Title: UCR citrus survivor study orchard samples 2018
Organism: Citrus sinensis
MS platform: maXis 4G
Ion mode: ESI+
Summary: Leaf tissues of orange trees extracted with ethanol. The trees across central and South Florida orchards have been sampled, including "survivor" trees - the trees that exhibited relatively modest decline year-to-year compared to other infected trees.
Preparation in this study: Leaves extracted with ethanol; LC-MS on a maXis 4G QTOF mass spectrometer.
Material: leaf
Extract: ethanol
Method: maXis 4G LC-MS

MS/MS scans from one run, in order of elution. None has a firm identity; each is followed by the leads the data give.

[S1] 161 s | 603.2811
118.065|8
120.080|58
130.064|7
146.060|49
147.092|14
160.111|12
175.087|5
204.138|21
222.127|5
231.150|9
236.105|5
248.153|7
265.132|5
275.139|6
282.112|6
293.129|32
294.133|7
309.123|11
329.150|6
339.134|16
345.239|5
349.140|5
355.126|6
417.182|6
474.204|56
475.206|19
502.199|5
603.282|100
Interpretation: Fragments: 339.134 C19H19N2O4+, 293.129 C18H17N2O2+, 204.138 C13H18NO+, 147.092 C9H11N2+, 146.060 C9H8NO+, 120.080 C8H10N+. Ion C33H39N4O7+, likely [M+H]+ of C33H38N4O7; structure open. Confidence 0.84.

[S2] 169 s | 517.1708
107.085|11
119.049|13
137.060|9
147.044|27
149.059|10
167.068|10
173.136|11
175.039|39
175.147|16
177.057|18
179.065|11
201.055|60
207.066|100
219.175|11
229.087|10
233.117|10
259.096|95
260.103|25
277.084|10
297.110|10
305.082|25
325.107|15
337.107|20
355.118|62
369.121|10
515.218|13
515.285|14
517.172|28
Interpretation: Precursor loses C6H10O5 to 355.118, C6H12O6 to 337.107. Assigned ions: 355.118 C20H19O6+, 259.096 C15H15O4+, 201.055 C12H9O3+. Best ion formula, uncertain: C26H29O11+. Confidence 0.84.

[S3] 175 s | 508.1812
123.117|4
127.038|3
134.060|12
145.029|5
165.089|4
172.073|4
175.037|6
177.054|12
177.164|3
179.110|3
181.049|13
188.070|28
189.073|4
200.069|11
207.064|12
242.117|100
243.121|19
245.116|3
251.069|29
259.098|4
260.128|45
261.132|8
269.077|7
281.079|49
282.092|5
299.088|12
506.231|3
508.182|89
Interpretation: Ion C24H30NO11+, likely [M+H]+ of C24H29NO11; structure open. Confidence 0.74.
Ranked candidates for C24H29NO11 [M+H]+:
  COc1c2c(nc3ccccc13)OC(C(C)(C)OC1OC(COC(=O)CC(=O)O)C(O)C(O)C1O)C2 (in silico): 0.06
  COc1c2c(nc3ccccc13)OC(C)(C)C(OC1OC(COC(=O)CC(=O)O)C(O)C(O)C1O)C2 (in silico): 0.04
  none of these: 0.90

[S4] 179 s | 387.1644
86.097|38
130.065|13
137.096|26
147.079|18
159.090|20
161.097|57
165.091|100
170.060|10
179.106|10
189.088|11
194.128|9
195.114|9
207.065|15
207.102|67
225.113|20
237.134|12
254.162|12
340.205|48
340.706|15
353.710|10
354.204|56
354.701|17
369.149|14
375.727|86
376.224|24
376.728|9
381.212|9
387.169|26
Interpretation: Precursor loses C6H12O6 to 207.102. Fragments with one fitting formula: 165.091 C10H13O2+, 137.096 C9H13O+, 86.097 C5H12N+. Commonly read as 86.097 (leucine or isoleucine immonium), though other structures fit. No formula scored well. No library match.

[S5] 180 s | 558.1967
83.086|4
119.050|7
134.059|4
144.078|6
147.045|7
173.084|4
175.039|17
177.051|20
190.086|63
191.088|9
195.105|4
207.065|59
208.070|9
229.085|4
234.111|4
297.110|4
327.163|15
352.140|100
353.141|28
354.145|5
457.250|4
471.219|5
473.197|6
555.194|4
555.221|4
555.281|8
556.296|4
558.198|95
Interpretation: Assigned ions: 207.065 C11H11O4+, 190.086 C11H12NO2+, 175.039 C10H7O3+, 119.050 C8H7O+. Best ion formula, uncertain: C28H32NO11+.

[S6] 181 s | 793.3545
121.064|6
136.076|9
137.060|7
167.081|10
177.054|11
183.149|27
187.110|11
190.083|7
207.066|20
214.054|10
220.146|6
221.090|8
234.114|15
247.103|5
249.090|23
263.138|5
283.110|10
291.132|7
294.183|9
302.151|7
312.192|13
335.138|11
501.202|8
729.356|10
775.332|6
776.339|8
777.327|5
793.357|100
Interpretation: Fragments with one fitting formula: 137.060 C8H9O2+, 136.076 C8H10NO+. Commonly read as 136.076 (tyrosine immonium), though other structures fit. No formula scored well. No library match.

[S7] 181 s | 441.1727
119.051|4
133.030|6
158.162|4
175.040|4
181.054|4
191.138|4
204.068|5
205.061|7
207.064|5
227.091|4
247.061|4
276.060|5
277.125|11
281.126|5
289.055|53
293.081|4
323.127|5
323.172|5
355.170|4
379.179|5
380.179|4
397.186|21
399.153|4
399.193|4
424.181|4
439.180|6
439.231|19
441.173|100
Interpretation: Best ion formula, uncertain: C19H30NaO10+. This scan alone may not settle the call. Confidence 0.87.

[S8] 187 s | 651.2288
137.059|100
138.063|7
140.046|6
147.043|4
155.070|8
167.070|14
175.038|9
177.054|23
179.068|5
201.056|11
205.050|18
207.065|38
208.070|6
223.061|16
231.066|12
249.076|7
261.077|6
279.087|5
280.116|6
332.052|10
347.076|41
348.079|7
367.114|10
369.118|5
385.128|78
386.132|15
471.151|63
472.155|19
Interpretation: Fragment formulas: 385.128 C21H21O7+, 347.076 C17H15O8+, 207.065 C11H11O4+, 137.059 C8H9O2+. Best ion formula, uncertain: C31H39O15+. Confidence 0.60.
Ranked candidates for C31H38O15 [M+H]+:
  COc1cc(C2Oc3c(OC)cc(C=CC(=O)OCC4OC(OC(C)(C)C(=O)O)C(O)C(O)C4O)cc3C2CO)cc(OC)c1O (in silico): 0.10
  none of these: 0.90
